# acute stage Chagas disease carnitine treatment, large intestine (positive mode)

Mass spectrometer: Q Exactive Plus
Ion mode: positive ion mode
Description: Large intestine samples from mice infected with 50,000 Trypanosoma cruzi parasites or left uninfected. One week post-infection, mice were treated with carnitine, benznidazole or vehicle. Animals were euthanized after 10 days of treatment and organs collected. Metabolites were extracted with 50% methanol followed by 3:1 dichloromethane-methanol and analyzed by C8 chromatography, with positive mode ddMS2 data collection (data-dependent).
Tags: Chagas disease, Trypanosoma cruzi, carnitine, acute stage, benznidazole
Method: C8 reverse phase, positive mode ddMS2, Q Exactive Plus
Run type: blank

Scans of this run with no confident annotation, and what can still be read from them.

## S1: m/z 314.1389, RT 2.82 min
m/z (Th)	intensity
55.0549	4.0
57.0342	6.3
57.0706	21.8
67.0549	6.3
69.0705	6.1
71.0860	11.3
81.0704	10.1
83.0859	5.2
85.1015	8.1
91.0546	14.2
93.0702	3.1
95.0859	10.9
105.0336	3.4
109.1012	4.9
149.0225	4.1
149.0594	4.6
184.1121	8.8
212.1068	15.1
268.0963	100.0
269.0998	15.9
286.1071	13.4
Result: Ion formula C18H20NO4+; adduct and structure open. A better scan would help confirm this.

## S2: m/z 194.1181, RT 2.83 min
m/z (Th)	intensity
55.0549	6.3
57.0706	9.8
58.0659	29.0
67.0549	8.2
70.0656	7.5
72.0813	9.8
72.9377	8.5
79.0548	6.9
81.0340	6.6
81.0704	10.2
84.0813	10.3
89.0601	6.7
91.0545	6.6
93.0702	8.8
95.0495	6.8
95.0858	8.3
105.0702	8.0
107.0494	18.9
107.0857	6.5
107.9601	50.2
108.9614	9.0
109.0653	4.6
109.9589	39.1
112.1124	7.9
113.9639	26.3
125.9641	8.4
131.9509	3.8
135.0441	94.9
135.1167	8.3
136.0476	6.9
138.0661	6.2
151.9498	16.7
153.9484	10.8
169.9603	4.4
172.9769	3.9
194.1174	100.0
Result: C11H16NO2+; most likely C11H15NO2 as [M+H]+. No structure assigned. Confidence 0.83.
Fragment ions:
- 55.0549: C4H7+
- 57.0706: C4H9+
- 58.0659: C3H8N+
- 67.0549: C5H7+
- 70.0656: C4H8N+
- 72.0813: C4H10N+
- 79.0548: C6H7+
- 81.0340: C5H5O+
- 81.0704: C6H9+
- 84.0813: C5H10N+
- 91.0545: C7H7+
- 93.0702: C7H9+
- 95.0495: C6H7O+ loss of C5H9NO
- 95.0858: C7H11+ loss of C4H5NO2
- 105.0702: C8H9+ loss of C3H7NO2
- 107.0494: C7H7O+ loss of C4H9NO
- 107.0857: C8H11+ loss of C3H5NO2
- 109.0653: C7H9O+ loss of C4H7NO
- 112.1124: C7H14N+ loss of C4H2O2
- 135.0441: C8H7O2+ loss of C3H9N
- 135.1167: C10H15+ loss of CHNO2
- 194.1174: C11H16NO2+ (precursor)

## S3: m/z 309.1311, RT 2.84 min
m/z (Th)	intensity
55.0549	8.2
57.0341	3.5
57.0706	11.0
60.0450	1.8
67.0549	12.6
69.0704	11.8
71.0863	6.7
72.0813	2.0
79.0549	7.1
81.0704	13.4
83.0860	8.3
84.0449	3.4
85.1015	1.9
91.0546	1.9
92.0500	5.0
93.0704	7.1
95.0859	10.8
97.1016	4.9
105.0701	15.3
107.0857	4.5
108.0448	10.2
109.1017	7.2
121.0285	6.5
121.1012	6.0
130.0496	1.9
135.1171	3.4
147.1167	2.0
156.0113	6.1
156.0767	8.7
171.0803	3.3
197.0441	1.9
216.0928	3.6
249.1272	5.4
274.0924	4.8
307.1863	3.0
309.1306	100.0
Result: Tentative formulas, best first: C12H17N6O4+ (87% of fragment height). Small ions: 156.0767 C6H10N3O2+, 147.1167 C11H15+, 135.1171 C10H15+, 121.1012 C9H13+, 109.1017 C8H13+, 108.0448 C6H6NO+, 107.0857 C8H11+, 105.0701 C8H9+, 97.1016 C7H13+, 95.0859 C7H11+, 93.0704 C7H9+, 92.0500 C6H6N+, 91.0546 C7H7+, 85.1015 C6H13+, 84.0449 C4H6NO+, 83.0860 C6H11+, 81.0704 C6H9+, 79.0549 C6H7+, 72.0813 C4H10N+, 69.0704 C5H9+, 67.0549 C5H7+, 60.0450 C2H6NO+, 57.0706 C4H9+, 57.0341 C3H5O+, 55.0549 C4H7+. Commonly read as 84.0449 (glutamate or glutamine fragment), though other structures fit.

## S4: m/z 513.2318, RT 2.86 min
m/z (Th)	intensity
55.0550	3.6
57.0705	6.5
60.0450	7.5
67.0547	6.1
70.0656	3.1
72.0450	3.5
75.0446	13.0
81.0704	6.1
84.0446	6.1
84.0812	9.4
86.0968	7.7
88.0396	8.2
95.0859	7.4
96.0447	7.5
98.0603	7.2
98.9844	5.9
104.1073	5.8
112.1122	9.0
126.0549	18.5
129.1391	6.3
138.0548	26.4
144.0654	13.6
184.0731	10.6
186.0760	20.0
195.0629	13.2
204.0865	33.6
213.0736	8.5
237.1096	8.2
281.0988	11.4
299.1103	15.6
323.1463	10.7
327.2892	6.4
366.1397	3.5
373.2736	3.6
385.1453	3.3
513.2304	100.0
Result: Small ions: 144.0654 C6H10NO3+, 138.0548 C7H8NO2+, 129.1391 C7H17N2+, 126.0549 C6H8NO2+, 112.1122 C7H14N+, 104.1073 C5H14NO+, 98.0603 C5H8NO+, 96.0447 C5H6NO+, 95.0859 C7H11+, 88.0396 C3H6NO2+, 86.0968 C5H12N+, 84.0812 C5H10N+, 84.0446 C4H6NO+, 81.0704 C6H9+, 75.0446 C3H7O2+, 72.0450 C3H6NO+, 70.0656 C4H8N+, 67.0547 C5H7+, 60.0450 C2H6NO+, 57.0705 C4H9+. Commonly read as 104.1073 (choline), 84.0812 (lysine or pipecolate immonium), 84.0446 (glutamate or glutamine fragment), though other structures fit.

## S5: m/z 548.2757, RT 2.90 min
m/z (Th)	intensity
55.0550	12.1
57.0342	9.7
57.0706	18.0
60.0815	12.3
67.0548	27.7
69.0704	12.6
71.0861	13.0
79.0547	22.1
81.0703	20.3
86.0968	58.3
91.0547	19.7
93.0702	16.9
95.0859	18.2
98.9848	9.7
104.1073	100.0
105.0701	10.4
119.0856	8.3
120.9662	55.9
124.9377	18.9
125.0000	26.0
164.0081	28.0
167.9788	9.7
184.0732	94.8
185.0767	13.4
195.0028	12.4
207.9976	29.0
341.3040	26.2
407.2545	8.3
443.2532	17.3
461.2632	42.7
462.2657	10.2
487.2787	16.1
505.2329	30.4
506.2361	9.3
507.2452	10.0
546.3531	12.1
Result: Ion formula probably C27H44NNaO7P+. Class: Glycerophospholipids. Confidence 0.89.
Fragment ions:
- 55.0550: C4H7+
- 57.0342: C3H5O+
- 57.0706: C4H9+
- 60.0815: C3H10N+
- 67.0548: C5H7+
- 69.0704: C5H9+
- 71.0861: C5H11+
- 79.0547: C6H7+
- 81.0703: C6H9+
- 86.0968: C5H12N+
- 91.0547: C7H7+
- 93.0702: C7H9+
- 95.0859: C7H11+
- 104.1073: C5H14NO+
- 105.0701: C8H9+
- 119.0856: C9H11+
- 164.0081: C2H8NNaO4P+
- 195.0028: C3H9NaO6P+
- 443.2532: C21H41NaO6P+
- 505.2329: C25H39NaO7P+ loss of C2H5N

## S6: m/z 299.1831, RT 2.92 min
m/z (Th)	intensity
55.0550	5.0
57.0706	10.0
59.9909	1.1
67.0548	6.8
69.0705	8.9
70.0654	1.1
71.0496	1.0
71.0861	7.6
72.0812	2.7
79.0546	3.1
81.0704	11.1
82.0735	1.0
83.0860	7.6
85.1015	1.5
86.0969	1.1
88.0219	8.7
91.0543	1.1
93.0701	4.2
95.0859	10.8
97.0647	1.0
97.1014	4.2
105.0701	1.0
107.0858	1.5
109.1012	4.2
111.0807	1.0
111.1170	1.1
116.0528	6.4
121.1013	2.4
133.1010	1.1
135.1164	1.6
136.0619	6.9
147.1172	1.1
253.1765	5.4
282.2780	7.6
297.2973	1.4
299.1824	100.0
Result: Small ions: 147.1172 C11H15+, 136.0619 C5H6N5+, 133.1010 C10H13+, 121.1013 C9H13+, 111.1170 C8H15+, 109.1012 C8H13+, 107.0858 C8H11+, 105.0701 C8H9+, 97.1014 C7H13+, 97.0647 C6H9O+, 95.0859 C7H11+, 93.0701 C7H9+, 91.0543 C7H7+, 86.0969 C5H12N+, 85.1015 C6H13+, 83.0860 C6H11+, 81.0704 C6H9+, 79.0546 C6H7+, 72.0812 C4H10N+, 71.0861 C5H11+, 71.0496 C4H7O+, 70.0654 C4H8N+, 69.0705 C5H9+, 67.0548 C5H7+. Commonly read as 136.0619 (protonated adenine), though other structures fit.

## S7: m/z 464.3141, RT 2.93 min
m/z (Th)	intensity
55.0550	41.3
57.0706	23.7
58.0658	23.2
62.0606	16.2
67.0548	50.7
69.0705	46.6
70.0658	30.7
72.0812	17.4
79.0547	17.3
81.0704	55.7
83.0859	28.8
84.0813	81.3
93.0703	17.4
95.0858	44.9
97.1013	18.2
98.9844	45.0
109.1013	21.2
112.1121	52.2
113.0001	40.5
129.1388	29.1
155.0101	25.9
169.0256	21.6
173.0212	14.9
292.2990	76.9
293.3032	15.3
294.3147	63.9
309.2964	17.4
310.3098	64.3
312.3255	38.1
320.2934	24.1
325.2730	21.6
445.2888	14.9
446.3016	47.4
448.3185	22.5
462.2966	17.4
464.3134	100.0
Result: C23H47NO6P+; most likely C23H46NO6P as [M+H]+. No structure assigned. Confidence 0.80.
Fragment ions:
- 55.0550: C4H7+
- 57.0706: C4H9+
- 58.0658: C3H8N+
- 62.0606: C2H8NO+
- 67.0548: C5H7+
- 69.0705: C5H9+
- 70.0658: C4H8N+
- 72.0812: C4H10N+
- 79.0547: C6H7+
- 81.0704: C6H9+
- 83.0859: C6H11+
- 84.0813: C5H10N+
- 93.0703: C7H9+
- 95.0858: C7H11+
- 97.1013: C7H13+
- 98.9844: H4O4P+
- 109.1013: C8H13+
- 112.1121: C7H14N+
- 113.0001: CH6O4P+
- 155.0101: C3H8O5P+
- 169.0256: C4H10O5P+
- 173.0212: C3H10O6P+
- 464.3134: C23H47NO6P+ (precursor)

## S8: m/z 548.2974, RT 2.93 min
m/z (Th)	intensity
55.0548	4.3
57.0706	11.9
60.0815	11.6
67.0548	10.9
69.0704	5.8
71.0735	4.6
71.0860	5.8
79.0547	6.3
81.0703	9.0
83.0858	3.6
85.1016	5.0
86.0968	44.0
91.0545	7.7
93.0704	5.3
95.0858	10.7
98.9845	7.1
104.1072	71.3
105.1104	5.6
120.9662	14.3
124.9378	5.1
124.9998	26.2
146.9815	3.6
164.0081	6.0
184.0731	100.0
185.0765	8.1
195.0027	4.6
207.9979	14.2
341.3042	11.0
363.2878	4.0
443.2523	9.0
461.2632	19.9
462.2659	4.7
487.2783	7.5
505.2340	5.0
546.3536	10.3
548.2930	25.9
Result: Ion formula probably C24H48NNaO9P+. Another ion of the same compound would help confirm this. Confidence 0.83.
Fragment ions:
- 55.0548: C4H7+
- 57.0706: C4H9+
- 60.0815: C3H10N+
- 67.0548: C5H7+
- 69.0704: C5H9+
- 71.0860: C5H11+
- 79.0547: C6H7+
- 81.0703: C6H9+
- 85.1016: C6H13+
- 86.0968: C5H12N+
- 91.0545: C7H7+
- 93.0704: C7H9+
- 95.0858: C7H11+
- 104.1072: C5H14NO+
- 164.0081: C2H8NNaO4P+
- 195.0027: C3H9NaO6P+
- 207.9979: C3H8NNaO6P+
- 363.2878: C21H40NaO3+
- 548.2930: C24H48NNaO9P+ (precursor)

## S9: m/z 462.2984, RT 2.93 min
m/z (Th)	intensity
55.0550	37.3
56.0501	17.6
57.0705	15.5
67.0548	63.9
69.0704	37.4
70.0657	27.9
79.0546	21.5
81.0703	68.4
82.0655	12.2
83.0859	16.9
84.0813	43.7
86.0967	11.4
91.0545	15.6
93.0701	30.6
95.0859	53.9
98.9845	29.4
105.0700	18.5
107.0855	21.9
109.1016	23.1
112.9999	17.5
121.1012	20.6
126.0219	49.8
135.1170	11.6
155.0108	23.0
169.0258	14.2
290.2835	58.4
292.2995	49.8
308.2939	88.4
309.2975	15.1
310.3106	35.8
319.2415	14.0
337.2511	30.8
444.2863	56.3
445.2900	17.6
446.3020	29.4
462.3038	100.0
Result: Small ions: 135.1170 C10H15+, 121.1012 C9H13+, 109.1016 C8H13+, 107.0855 C8H11+, 105.0700 C8H9+, 95.0859 C7H11+, 93.0701 C7H9+, 91.0545 C7H7+, 86.0967 C5H12N+, 84.0813 C5H10N+, 83.0859 C6H11+, 82.0655 C5H8N+, 81.0703 C6H9+, 79.0546 C6H7+, 70.0657 C4H8N+, 69.0704 C5H9+, 67.0548 C5H7+, 57.0705 C4H9+, 56.0501 C3H6N+. Commonly read as 91.0545 (benzyl or tropylium), 84.0813 (lysine or pipecolate immonium), 70.0657 (proline immonium), though other structures fit.

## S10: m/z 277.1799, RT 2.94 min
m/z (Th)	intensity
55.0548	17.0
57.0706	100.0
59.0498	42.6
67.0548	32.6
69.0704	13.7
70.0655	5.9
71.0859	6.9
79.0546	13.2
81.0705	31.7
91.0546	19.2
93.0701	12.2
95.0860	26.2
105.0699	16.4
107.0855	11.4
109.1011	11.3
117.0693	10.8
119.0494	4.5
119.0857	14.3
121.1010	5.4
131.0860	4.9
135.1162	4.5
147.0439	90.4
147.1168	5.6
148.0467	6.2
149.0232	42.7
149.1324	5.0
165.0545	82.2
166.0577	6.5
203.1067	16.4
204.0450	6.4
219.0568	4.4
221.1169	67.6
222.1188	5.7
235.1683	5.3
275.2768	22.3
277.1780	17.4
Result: Tentatively 3,5-Di-tert-butyl-4-hydroxycinnamic acid, (E)-, CC(C)(C)c1cc(C=CC(=O)O)cc(C(C)(C)C)c1O (C17H24O3, [M+H]+). Confidence 0.59.
Fragment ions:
- 55.0548: C4H7+
- 57.0706: C4H9+
- 59.0498: C3H7O+
- 67.0548: C5H7+
- 69.0704: C5H9+
- 71.0859: C5H11+
- 79.0546: C6H7+
- 81.0705: C6H9+
- 91.0546: C7H7+
- 93.0701: C7H9+
- 95.0860: C7H11+
- 105.0699: C8H9+
- 107.0855: C8H11+
- 109.1011: C8H13+
- 117.0693: C9H9+
- 119.0494: C8H7O+
- 119.0857: C9H11+
- 121.1010: C9H13+
- 131.0860: C10H11+
- 147.0439: C9H7O2+
- 147.1168: C11H15+
- 149.0232: C8H5O3+
- 149.1324: C11H17+
- 165.0545: C9H9O3+
- 203.1067: C13H15O2+ loss of C4H10O
- 221.1169: C13H17O3+ loss of C4H8
- 277.1780: C17H25O3+ (precursor)
Chance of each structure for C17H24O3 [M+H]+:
- 0.59 3,5-Di-tert-butyl-4-hydroxycinnamic acid, (E)-, CC(C)(C)c1cc(C=CC(=O)O)cc(C(C)(C)C)c1O
- 0.04 3-(3,5-ditert-butyl-2-hydroxyphenyl)prop-2-enoic acid, CC(C)(C)c1cc(C=CC(=O)O)c(O)c(C(C)(C)C)c1
- 0.03 6,8-ditert-butyl-2-hydroxy-2,3-dihydrochromen-4-one, CC(C)(C)c1cc2c(c(C(C)(C)C)c1)OC(O)CC2=O
- 0.34 none of these

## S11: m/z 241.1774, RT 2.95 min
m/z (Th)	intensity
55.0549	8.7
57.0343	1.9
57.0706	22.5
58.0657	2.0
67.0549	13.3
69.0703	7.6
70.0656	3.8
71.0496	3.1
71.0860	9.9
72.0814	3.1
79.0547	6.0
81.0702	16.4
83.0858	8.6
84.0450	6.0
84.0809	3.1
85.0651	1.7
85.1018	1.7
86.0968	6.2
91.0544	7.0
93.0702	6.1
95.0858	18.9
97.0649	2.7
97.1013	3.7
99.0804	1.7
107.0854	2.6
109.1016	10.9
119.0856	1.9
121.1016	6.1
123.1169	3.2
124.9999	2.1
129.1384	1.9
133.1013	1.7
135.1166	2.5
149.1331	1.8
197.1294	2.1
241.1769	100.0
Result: Small ions: 85.1018 C6H13+, 71.0860 C5H11+.

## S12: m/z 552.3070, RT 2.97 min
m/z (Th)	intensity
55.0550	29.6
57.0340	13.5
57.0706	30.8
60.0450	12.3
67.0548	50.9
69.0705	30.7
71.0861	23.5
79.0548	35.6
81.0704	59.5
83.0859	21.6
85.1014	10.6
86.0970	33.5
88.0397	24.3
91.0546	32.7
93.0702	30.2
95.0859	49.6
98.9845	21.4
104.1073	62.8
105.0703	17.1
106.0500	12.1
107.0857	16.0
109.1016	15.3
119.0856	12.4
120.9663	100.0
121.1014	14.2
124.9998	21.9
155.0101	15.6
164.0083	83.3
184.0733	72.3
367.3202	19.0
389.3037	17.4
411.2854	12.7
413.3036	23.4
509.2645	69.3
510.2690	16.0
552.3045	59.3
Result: Ion formula C27H48NNaO7P+; adduct and structure open. Class: Glycerophospholipids. Another ion of the same compound would help confirm this. Confidence 0.96.
Fragment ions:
- 55.0550: C4H7+
- 57.0340: C3H5O+
- 57.0706: C4H9+
- 60.0450: C2H6NO+
- 67.0548: C5H7+
- 69.0705: C5H9+
- 71.0861: C5H11+
- 79.0548: C6H7+
- 81.0704: C6H9+
- 83.0859: C6H11+
- 85.1014: C6H13+
- 86.0970: C5H12N+
- 88.0397: C3H6NO2+
- 91.0546: C7H7+
- 93.0702: C7H9+
- 95.0859: C7H11+
- 104.1073: C5H14NO+
- 105.0703: C8H9+
- 106.0500: C3H8NO3+
- 107.0857: C8H11+
- 109.1016: C8H13+
- 119.0856: C9H11+
- 121.1014: C9H13+
- 164.0083: C2H8NNaO4P+
- 367.3202: C21H44NaO3+
- 389.3037: C23H42NaO3+
- 509.2645: C25H43NaO7P+ loss of C2H5N
- 552.3045: C27H48NNaO7P+ (precursor)

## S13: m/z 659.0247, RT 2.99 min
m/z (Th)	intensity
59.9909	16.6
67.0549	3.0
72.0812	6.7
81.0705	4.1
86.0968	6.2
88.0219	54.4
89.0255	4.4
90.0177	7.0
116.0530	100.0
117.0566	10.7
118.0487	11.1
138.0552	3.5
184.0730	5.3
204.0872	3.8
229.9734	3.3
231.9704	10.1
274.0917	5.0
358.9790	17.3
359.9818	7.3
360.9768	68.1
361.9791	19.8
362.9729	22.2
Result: Small ions: 86.0968 C5H12N+, 72.0812 C4H10N+.

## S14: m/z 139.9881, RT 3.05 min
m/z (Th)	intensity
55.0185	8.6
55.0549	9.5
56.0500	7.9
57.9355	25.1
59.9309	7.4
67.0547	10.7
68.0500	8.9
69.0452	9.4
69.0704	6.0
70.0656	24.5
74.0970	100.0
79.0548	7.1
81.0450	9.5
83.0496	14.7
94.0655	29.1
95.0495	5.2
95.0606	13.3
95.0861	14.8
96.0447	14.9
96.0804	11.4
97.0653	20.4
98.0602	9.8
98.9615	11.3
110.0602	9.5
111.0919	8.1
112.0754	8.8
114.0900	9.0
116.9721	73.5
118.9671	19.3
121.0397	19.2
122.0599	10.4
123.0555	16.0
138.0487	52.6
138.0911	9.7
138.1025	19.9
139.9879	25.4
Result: Reads as inorganic or metal-containing ion. A better scan would help confirm this. Confidence 0.78.

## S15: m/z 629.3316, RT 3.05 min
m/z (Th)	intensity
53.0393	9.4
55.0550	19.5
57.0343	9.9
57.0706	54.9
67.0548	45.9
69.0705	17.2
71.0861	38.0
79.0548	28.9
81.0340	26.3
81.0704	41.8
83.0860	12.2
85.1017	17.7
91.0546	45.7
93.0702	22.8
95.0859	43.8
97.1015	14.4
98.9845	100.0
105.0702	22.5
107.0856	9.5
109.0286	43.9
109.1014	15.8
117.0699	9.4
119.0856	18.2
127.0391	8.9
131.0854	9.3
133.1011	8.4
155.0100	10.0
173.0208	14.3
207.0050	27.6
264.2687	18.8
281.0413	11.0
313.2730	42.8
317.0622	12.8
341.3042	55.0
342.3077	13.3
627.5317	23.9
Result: Small ions: 133.1011 C10H13+, 131.0854 C10H11+, 127.0391 C6H7O3+, 119.0856 C9H11+, 117.0699 C9H9+, 109.1014 C8H13+, 109.0286 C6H5O2+, 107.0856 C8H11+, 105.0702 C8H9+, 97.1015 C7H13+, 95.0859 C7H11+, 93.0702 C7H9+, 91.0546 C7H7+, 85.1017 C6H13+, 83.0860 C6H11+, 81.0704 C6H9+, 81.0340 C5H5O+, 79.0548 C6H7+, 71.0861 C5H11+, 69.0705 C5H9+, 67.0548 C5H7+. Commonly read as 91.0546 (benzyl or tropylium), though other structures fit.

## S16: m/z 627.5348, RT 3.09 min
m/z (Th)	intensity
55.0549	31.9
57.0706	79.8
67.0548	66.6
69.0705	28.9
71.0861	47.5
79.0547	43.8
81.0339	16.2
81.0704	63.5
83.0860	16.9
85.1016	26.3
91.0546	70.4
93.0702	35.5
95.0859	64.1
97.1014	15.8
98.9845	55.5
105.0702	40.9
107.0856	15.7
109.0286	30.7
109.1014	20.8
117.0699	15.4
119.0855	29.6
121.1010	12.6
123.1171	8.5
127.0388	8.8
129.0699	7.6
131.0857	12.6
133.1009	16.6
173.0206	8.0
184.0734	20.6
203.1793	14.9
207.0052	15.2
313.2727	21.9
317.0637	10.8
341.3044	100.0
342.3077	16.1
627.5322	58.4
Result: Small ions: 131.0857 C10H11+, 129.0699 C10H9+, 127.0388 C6H7O3+, 123.1171 C9H15+, 121.1010 C9H13+, 119.0855 C9H11+, 117.0699 C9H9+, 109.1014 C8H13+, 109.0286 C6H5O2+, 107.0856 C8H11+, 105.0702 C8H9+, 97.1014 C7H13+, 95.0859 C7H11+, 93.0702 C7H9+, 91.0546 C7H7+, 85.1016 C6H13+, 83.0860 C6H11+, 81.0704 C6H9+, 81.0339 C5H5O+, 79.0547 C6H7+, 71.0861 C5H11+, 69.0705 C5H9+, 67.0548 C5H7+. Commonly read as 91.0546 (benzyl or tropylium), though other structures fit.
